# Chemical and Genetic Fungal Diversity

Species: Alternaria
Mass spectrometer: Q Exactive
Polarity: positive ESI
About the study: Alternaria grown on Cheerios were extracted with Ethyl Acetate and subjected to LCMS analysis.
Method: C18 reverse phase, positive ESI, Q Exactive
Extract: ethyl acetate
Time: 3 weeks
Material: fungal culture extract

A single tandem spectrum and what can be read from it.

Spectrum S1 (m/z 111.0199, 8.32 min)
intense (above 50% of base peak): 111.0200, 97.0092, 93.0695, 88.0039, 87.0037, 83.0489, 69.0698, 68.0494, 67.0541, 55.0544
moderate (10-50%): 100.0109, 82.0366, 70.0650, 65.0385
Formula: undetermined. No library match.
